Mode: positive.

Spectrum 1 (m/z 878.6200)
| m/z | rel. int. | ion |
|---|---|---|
| 81.0702 | 4 |  |
| 83.0858 | 4 |  |
| 95.0857 | 6 | C7H11+ |
| 121.1014 | 2 |  |
| 135.1167 | 2 |  |
| 252.2687 | 20 | C17H34N+ |
| 264.2687 | 100 | C18H34N+ |
| 265.2728 | 14 |  |
| 282.2786 | 6 | C18H36NO+ |
| 451.3552 | 20 | C31H47O2+ |
| 506.4922 | 4 | C33H64NO2+ |
| 518.4930 | 10 | C34H64NO2+ |
| 519.4984 | 2 |  |
| 536.5033 | 9 | C34H66NO3+ |
| 537.5066 | 2 |  |
Tentatively the lipid Hex2Cer 34:1;O3 (C46H87NO14, [M+H]+). Confidence 0.71. Retention time: 352 s.

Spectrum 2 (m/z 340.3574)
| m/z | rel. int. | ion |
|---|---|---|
| 71.0858 | 2 | C5H11+ |
| 88.0709 | 2 |  |
| 88.0760 | 11 | C4H10NO+ |
| 95.0852 | 2 | C7H11+ |
| 259.3051 | 2 |  |
| 274.0233 | 2 |  |
| 274.0570 | 2 |  |
| 340.3581 | 100 | C22H46NO+ (precursor) |
Ion formula probably C22H46NO+. Confidence 0.68. Retention time: 352 s.
Chance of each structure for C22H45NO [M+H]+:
  0.22 Docosanamide, CCCCCCCCCCCCCCCCCCCCCC(N)=O
  0.05 4-octadecylmorpholine, CCCCCCCCCCCCCCCCCCN1CCOCC1
  0.73 something else

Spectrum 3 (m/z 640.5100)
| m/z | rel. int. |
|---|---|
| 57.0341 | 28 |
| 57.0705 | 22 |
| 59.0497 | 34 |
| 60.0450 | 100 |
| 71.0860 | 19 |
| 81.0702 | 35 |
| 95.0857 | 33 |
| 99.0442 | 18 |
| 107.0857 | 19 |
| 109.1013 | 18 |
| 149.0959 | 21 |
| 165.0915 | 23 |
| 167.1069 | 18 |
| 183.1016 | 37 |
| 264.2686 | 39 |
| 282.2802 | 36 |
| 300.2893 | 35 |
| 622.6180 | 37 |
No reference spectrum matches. Formula: undetermined. Low-mass fragments fit 109.1013 C8H13+, 107.0857 C8H11+, 95.0857 C7H11+, 81.0702 C6H9+, 71.0860 C5H11+, 60.0450 C2H6NO+, 59.0497 C3H7O+, 57.0705 C4H9+, 57.0341 C3H5O+. Retention time: 352 s.

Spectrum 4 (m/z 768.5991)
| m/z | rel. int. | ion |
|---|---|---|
| 59.0497 | 17 | C3H7O+ |
| 60.0449 | 11 | C2H6NO+ |
| 67.0547 | 21 | C5H7+ |
| 81.0703 | 22 | C6H9+ |
| 82.0655 | 21 | C5H8N+ |
| 95.0857 | 20 | C7H11+ |
| 109.1013 | 14 | C8H13+ |
| 117.0701 | 14 | C9H9+ |
| 119.0858 | 12 | C9H11+ |
| 131.0857 | 13 | C10H11+ |
| 145.1012 | 13 | C11H13+ |
| 159.1173 | 13 | C12H15+ |
| 243.2110 | 41 | C18H27+ |
| 260.2375 | 100 | C18H30N+ |
| 261.2427 | 14 |  |
| 278.2477 | 11 | C18H32NO+ |
| 328.3210 | 18 | C20H42NO2+ |
| 588.5353 | 10 | C38H70NO3+ |
Tentatively the lipid HexCer 38:3;O3 (C44H81NO9, [M+H]+). Confidence 0.87. Retention time: 353 s.

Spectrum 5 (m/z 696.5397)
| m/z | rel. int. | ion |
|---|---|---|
| 59.0497 | 48 | C3H7O+ |
| 81.0701 | 27 | C6H9+ |
| 93.0701 | 18 | C7H9+ |
| 95.0493 | 21 | C6H7O+ |
| 95.0857 | 28 | C7H11+ |
| 99.0443 | 18 | C5H7O2+ |
| 109.0648 | 21 | C7H9O+ |
| 109.1017 | 10 | C8H13+ |
| 119.0858 | 16 | C9H11+ |
| 121.1013 | 19 | C9H13+ |
| 137.0964 | 17 | C9H13O+ |
| 149.0963 | 19 | C10H13O+ |
| 151.1116 | 10 | C10H15O+ |
| 153.0912 | 10 | C9H13O2+ |
| 167.1071 | 16 | C10H15O2+ |
| 183.1017 | 28 | C10H15O3+ |
| 262.2532 | 100 | C18H32N+ |
| 263.2562 | 22 |  |
Ion C40H74NO8+, likely [M+H]+ of C40H73NO8; structure open. Confidence 0.80. Retention time: 353 s.

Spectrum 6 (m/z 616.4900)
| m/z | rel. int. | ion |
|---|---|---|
| 55.0548 | 7 | C4H7+ |
| 57.0705 | 9 | C4H9+ |
| 59.0497 | 9 | C3H7O+ |
| 71.0859 | 11 | C5H11+ |
| 81.0703 | 16 | C6H9+ |
| 83.0858 | 9 | C6H11+ |
| 93.0696 | 8 | C7H9+ |
| 95.0492 | 8 | C6H7O+ |
| 95.0856 | 12 | C7H11+ |
| 97.1013 | 11 | C7H13+ |
| 107.0856 | 7 | C8H11+ |
| 109.0651 | 8 | C7H9O+ |
| 139.0755 | 9 | C8H11O2+ |
| 250.2526 | 19 | C17H32N+ |
| 262.2530 | 100 | C18H32N+ |
| 263.2570 | 10 |  |
| 280.2632 | 14 | C18H34NO+ |
| 333.1667 | 9 |  |
Ion formula probably C38H66NO5+. This scan alone may not settle the call. Confidence 0.67. Retention time: 354 s.

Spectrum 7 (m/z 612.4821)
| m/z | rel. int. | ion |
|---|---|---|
| 81.0702 | 39 | C6H9+ |
| 95.0857 | 36 | C7H11+ |
| 99.0443 | 37 | C5H7O2+ |
| 109.0650 | 49 | C7H9O+ |
| 119.0856 | 34 | C9H11+ |
| 121.1014 | 31 | C9H13+ |
| 145.1015 | 49 | C11H13+ |
| 149.0964 | 51 | C10H13O+ |
| 151.0757 | 72 | C9H11O2+ |
| 155.0705 | 31 | C8H11O3+ |
| 163.1122 | 41 | C11H15O+ |
| 165.0912 | 34 | C10H13O2+ |
| 167.1072 | 36 | C10H15O2+ |
| 183.1019 | 71 | C10H15O3+ |
| 195.1018 | 31 | C11H15O3+ |
| 275.1641 | 31 | C17H23O3+ |
| 293.1745 | 100 | C17H25O4+ |
| 423.3626 | 66 |  |
Ion C35H66NO7+, likely [M+NH4]+ of C35H62O7; structure open. This scan alone may not settle the call. Confidence 0.73. Retention time: 354 s.

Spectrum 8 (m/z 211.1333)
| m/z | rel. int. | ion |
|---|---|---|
| 55.0548 | 8 | C4H7+ |
| 67.0547 | 4 | C5H7+ |
| 83.0494 | 5 | C5H7O+ |
| 85.0650 | 32 | C5H9O+ |
| 87.0443 | 7 | C4H7O2+ |
| 99.0442 | 34 | C5H7O2+ |
| 101.0599 | 15 | C5H9O2+ |
| 105.0701 | 6 | C8H9+ |
| 113.0598 | 21 | C6H9O2+ loss of C6H10O |
| 119.0858 | 4 | C9H11+ loss of C3H8O3 |
| 133.1013 | 22 | C10H13+ loss of C2H6O3 |
| 147.1169 | 7 | C11H15+ loss of CH2O2 + H2O |
| 150.0664 | 22 |  |
| 157.1012 | 5 | C12H13+ loss of 3 H2O |
| 168.0770 | 100 |  |
| 169.0808 | 11 |  |
| 175.1115 | 13 | C12H15O+ loss of 2 H2O |
| 193.1223 | 10 | C12H17O2+ loss of H2O |
Ion C12H19O3+, likely [M+H]+ of C12H18O3; structure open. Confidence 0.76. Retention time: 354 s.

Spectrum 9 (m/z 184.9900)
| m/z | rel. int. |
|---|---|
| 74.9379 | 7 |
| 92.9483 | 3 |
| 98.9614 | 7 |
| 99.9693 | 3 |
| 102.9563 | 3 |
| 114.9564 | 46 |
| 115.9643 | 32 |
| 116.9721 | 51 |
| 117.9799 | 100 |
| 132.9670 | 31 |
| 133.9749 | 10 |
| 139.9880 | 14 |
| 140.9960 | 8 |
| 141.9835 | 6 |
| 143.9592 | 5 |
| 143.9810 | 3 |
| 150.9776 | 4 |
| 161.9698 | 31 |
Reads as inorganic or metal-containing ion. Confidence 0.80. Retention time: 355 s.

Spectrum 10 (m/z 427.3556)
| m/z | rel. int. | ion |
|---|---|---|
| 57.0705 | 11 | C4H9+ |
| 69.0704 | 14 | C5H9+ |
| 71.0860 | 12 | C5H11+ |
| 81.0702 | 29 | C6H9+ |
| 83.0859 | 8 | C6H11+ |
| 95.0857 | 28 | C7H11+ |
| 107.0856 | 8 | C8H11+ |
| 109.1014 | 20 | C8H13+ |
| 123.1170 | 9 | C9H15+ |
| 135.1172 | 8 | C10H15+ |
| 137.1326 | 8 | C10H17+ |
| 173.0964 | 95 | C12H13O+ |
| 174.0996 | 10 |  |
| 269.1904 | 30 | C19H25O+ |
| 391.3413 | 10 |  |
| 409.3471 | 100 | C29H45O+ loss of H2O |
| 410.3504 | 35 |  |
| 427.3578 | 13 | C29H47O2+ (precursor) |
Ion C29H47O2+, likely [M+H]+ of C29H46O2; structure open. Confidence 0.86. Retention time: 356 s.

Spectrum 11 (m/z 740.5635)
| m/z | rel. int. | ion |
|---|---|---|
| 57.0341 | 18 | C3H5O+ |
| 59.0497 | 100 | C3H7O+ |
| 81.0703 | 17 | C6H9+ |
| 83.0859 | 5 | C6H11+ |
| 87.0442 | 24 | C4H7O2+ |
| 95.0856 | 12 | C7H11+ |
| 99.0442 | 10 | C5H7O2+ |
| 108.0862 | 5 |  |
| 109.1012 | 9 | C8H13+ |
| 115.0755 | 15 | C6H11O2+ |
| 117.0912 | 21 | C6H13O2+ |
| 119.0858 | 5 | C9H11+ |
| 121.1012 | 9 | C9H13+ |
| 133.1014 | 5 | C10H13+ |
| 149.0965 | 10 | C10H13O+ |
| 153.0909 | 5 | C9H13O2+ |
| 175.1328 | 11 | C9H19O3+ |
| 260.2375 | 37 | C18H30N+ |
Tentatively the lipid HexCer 36:3;O3 (C42H77NO9, [M+H]+). This scan alone may not settle the call. Confidence 0.66. Retention time: 356 s.

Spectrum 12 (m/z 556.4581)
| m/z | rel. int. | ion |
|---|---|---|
| 55.0548 | 11 | C4H7+ |
| 81.0701 | 62 | C6H9+ |
| 83.0494 | 36 | C5H7O+ |
| 87.0443 | 13 | C4H7O2+ |
| 95.0494 | 11 | C6H7O+ |
| 95.0857 | 11 | C7H11+ |
| 99.0442 | 16 | C5H7O2+ |
| 101.0600 | 22 | C5H9O2+ |
| 127.0755 | 17 | C7H11O2+ |
| 129.0547 | 17 | C6H9O3+ |
| 149.0965 | 21 | C10H13O+ |
| 163.1119 | 19 | C11H15O+ |
| 167.1069 | 34 | C10H15O2+ |
| 191.1069 | 43 | C12H15O2+ |
| 209.1176 | 100 | C12H17O3+ |
| 210.1212 | 11 |  |
| 227.1281 | 18 | C12H19O4+ |
| 521.4212 | 10 | C32H57O5+ loss of H2O + NH3 |
Ion C32H62NO6+, likely [M+NH4]+ of C32H58O6; structure open. Confidence 0.82. Retention time: 356 s.

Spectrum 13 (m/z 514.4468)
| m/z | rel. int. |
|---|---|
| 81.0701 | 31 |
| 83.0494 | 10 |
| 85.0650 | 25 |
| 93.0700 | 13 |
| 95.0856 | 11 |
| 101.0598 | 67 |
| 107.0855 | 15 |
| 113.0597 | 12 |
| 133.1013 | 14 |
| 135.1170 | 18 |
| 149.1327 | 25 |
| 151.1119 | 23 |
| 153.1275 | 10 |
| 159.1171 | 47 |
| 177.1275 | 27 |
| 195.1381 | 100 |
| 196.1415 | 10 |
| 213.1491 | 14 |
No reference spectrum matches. Formula candidates: C30H60NO5+, score 0.74. If C30H60NO5+: assigned ions: 213.1491 C12H21O3+, 195.1381 C12H19O2+, 177.1275 C12H17O+, 159.1171 C12H15+, 153.1275 C10H17O+, 151.1119 C10H15O+, 149.1327 C11H17+, 135.1170 C10H15+, 133.1013 C10H13+, 113.0597 C6H9O2+, 107.0855 C8H11+, 101.0598 C5H9O2+, 95.0856 C7H11+, 93.0700 C7H9+, 85.0650 C5H9O+, 83.0494 C5H7O+, 81.0701 C6H9+. Retention time: 357 s.

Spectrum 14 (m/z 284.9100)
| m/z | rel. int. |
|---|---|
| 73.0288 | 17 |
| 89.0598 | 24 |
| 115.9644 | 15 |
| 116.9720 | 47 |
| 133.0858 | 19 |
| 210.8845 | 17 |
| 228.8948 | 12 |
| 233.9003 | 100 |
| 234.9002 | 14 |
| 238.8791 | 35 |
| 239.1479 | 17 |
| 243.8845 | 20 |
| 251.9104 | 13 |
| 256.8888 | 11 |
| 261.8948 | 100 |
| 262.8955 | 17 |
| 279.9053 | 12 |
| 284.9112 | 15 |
Reads as inorganic or metal-containing ion. Confidence 0.80. Retention time: 357 s.

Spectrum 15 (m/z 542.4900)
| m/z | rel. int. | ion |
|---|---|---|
| 81.0700 | 67 | C6H9+ |
| 85.0650 | 30 | C5H9O+ |
| 93.0699 | 31 | C7H9+ |
| 95.0857 | 31 | C7H11+ |
| 97.0650 | 31 | C6H9O+ |
| 101.0599 | 47 | C5H9O2+ |
| 109.0649 | 59 | C7H9O+ |
| 121.1012 | 22 | C9H13+ |
| 145.1016 | 30 | C11H13+ |
| 146.1046 | 22 |  |
| 151.0756 | 100 | C9H11O2+ |
| 151.1117 | 19 | C10H15O+ |
| 152.0790 | 44 |  |
| 159.1174 | 38 | C12H15+ |
| 163.1120 | 63 | C11H15O+ |
| 164.1151 | 33 |  |
| 195.1379 | 46 | C12H19O2+ |
| 221.1539 | 24 | C14H21O2+ |
Ion formula probably C34H65NNaO2+. This ion alone may not settle the call. Confidence 0.79. Retention time: 358 s.

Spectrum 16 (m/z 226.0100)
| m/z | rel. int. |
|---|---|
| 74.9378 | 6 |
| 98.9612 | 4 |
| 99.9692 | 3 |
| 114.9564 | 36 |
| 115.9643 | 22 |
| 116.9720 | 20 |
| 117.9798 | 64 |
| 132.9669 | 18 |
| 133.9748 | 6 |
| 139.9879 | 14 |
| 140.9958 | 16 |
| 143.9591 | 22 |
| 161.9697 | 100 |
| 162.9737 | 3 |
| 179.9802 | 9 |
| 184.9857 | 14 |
Reads as inorganic or metal-containing ion. Confidence 0.80. Retention time: 358 s.

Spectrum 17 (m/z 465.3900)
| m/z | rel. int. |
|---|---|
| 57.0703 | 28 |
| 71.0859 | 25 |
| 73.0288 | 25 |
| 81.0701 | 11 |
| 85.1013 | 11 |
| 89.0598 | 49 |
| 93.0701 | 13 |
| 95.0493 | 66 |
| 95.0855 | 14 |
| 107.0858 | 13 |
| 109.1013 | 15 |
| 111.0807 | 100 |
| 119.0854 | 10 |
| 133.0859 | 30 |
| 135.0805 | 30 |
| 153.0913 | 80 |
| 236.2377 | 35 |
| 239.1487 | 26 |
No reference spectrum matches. Formula: undetermined. Low-mass fragments fit 119.0854 C9H11+, 109.1013 C8H13+, 107.0858 C8H11+, 95.0855 C7H11+, 93.0701 C7H9+, 89.0598 C4H9O2+, 85.1013 C6H13+, 81.0701 C6H9+, 73.0288 C3H5O2+, 71.0859 C5H11+, 57.0703 C4H9+. Often a marker: 89.0598 (polyethylene glycol unit); isomers are possible. Retention time: 359 s.

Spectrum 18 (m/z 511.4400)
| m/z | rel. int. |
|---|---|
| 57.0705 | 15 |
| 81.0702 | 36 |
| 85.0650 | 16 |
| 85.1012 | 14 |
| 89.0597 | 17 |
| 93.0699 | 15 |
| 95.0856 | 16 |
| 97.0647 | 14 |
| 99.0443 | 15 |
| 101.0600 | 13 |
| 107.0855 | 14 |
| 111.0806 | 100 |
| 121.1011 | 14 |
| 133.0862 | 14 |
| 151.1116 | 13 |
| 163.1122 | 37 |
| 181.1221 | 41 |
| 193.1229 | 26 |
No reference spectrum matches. Formula: undetermined. Low-mass fragments fit 121.1011 C9H13+, 107.0855 C8H11+, 95.0856 C7H11+, 93.0699 C7H9+, 89.0597 C4H9O2+, 85.1012 C6H13+, 81.0702 C6H9+, 57.0705 C4H9+. Often a marker: 89.0597 (polyethylene glycol unit); isomers are possible. Retention time: 359 s.

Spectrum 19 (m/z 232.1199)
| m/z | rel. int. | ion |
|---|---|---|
| 82.0653 | 3 |  |
| 83.0606 | 47 | C4H7N2+ |
| 107.0605 | 15 | C6H7N2+ |
| 120.9489 | 5 |  |
| 123.9725 | 6 |  |
| 125.0713 | 3 |  |
| 130.0249 | 11 |  |
| 148.0870 | 23 | C8H10N3+ loss of C3H4N2O |
| 149.0708 | 5 | C8H9N2O+ loss of C3H5N3 |
| 150.0664 | 100 | C7H8N3O+ loss of C4H6N2 |
| 151.0704 | 7 |  |
| 167.9626 | 10 |  |
| 173.0306 | 7 |  |
| 190.0962 | 6 |  |
| 191.0929 | 3 |  |
| 232.1200 | 46 | C11H14N5O+ (precursor) |
Ion C11H14N5O+, likely [M+H]+ of C11H13N5O; structure open. Confidence 0.84. Retention time: 360 s.

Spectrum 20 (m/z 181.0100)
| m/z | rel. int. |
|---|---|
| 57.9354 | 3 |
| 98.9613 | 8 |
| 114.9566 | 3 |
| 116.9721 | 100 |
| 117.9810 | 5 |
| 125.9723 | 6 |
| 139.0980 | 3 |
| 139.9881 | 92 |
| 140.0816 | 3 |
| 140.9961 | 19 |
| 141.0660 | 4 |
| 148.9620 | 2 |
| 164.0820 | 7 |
Reads as inorganic or metal-containing ion. This scan alone may not settle the call. Confidence 0.77. Retention time: 361 s.

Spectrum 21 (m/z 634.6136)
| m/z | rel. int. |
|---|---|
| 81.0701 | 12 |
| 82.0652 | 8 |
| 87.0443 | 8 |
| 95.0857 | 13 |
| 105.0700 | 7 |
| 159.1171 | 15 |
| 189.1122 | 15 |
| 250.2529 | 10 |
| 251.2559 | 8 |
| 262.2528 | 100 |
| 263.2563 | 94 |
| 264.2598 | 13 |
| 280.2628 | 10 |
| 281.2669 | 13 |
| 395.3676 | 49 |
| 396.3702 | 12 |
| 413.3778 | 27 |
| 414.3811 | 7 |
Likely the lipid Cer 41:2;O2 (C41H79NO3, [M+H]+). Some main peaks are unassigned, so the spectrum may be mixed. Retention time: 361 s.

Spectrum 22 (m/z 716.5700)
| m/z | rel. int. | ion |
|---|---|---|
| 60.0450 | 2 |  |
| 81.0701 | 3 |  |
| 82.0654 | 2 |  |
| 93.0701 | 2 |  |
| 95.0857 | 4 |  |
| 109.1015 | 2 |  |
| 121.1013 | 3 |  |
| 252.2686 | 19 | C17H34N+ |
| 253.2726 | 2 |  |
| 264.2685 | 100 | C18H34N+ |
| 265.2721 | 16 |  |
| 272.2585 | 3 |  |
| 282.2792 | 8 | C18H36NO+ |
| 506.4948 | 2 |  |
| 518.4933 | 13 | C34H64NO2+ |
| 519.4963 | 5 |  |
| 536.5040 | 6 | C34H66NO3+ |
| 537.5087 | 3 |  |
Likely the lipid HexCer 34:1;O3 (C40H77NO9, [M+H]+). Confidence 0.73. Retention time: 362 s.

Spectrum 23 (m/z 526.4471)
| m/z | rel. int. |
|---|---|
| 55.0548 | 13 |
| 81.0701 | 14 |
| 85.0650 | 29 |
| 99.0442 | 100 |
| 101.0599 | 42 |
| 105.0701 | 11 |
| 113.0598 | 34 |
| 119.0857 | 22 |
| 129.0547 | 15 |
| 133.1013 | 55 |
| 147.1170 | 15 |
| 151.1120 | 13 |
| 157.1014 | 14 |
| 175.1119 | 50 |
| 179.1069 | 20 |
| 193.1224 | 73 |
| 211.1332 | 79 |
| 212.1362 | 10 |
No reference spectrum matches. Formula candidates: C31H60NO5+, score 0.78. If C31H60NO5+: main product ions: 211.1332 C12H19O3+, 193.1224 C12H17O2+, 179.1069 C11H15O2+, 175.1119 C12H15O+, 157.1014 C12H13+, 151.1120 C10H15O+, 147.1170 C11H15+, 133.1013 C10H13+, 129.0547 C6H9O3+, 119.0857 C9H11+, 113.0598 C6H9O2+, 105.0701 C8H9+, 101.0599 C5H9O2+, 99.0442 C5H7O2+, 85.0650 C5H9O+, 81.0701 C6H9+, 55.0548 C4H7+. Retention time: 363 s.

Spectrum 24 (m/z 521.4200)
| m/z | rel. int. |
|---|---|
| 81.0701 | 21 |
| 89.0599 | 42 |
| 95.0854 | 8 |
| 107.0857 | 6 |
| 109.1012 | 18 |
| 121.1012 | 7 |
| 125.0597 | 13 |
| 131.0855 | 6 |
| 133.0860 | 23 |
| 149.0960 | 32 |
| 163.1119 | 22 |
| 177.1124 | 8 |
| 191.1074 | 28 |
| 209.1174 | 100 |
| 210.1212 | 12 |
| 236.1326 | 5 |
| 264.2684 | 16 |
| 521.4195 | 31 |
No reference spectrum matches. Formula: undetermined. Low-mass fragments fit 131.0855 C10H11+, 121.1012 C9H13+, 109.1012 C8H13+, 107.0857 C8H11+, 95.0854 C7H11+, 89.0599 C4H9O2+, 81.0701 C6H9+. Often a marker: 89.0599 (polyethylene glycol unit); isomers are possible. Retention time: 363 s.

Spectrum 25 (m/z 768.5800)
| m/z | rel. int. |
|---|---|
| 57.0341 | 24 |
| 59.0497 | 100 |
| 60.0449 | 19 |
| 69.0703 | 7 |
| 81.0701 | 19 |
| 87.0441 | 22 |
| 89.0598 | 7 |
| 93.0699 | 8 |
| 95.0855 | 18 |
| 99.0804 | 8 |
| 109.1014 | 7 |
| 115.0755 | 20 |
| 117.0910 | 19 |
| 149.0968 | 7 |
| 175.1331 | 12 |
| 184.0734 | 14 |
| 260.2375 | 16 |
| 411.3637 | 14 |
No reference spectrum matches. Formula: undetermined. Low-mass fragments fit 149.0968 C10H13O+, 109.1014 C8H13+, 95.0855 C7H11+, 93.0699 C7H9+, 89.0598 C4H9O2+, 87.0441 C4H7O2+, 81.0701 C6H9+, 69.0703 C5H9+, 60.0449 C2H6NO+, 59.0497 C3H7O+, 57.0341 C3H5O+. Retention time: 363 s.

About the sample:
Sample origin: Homo sapiens
Acquired on: Q Exactive
Time: day 2
Extract: ethanol-water (9:1)
Material: feces
Method: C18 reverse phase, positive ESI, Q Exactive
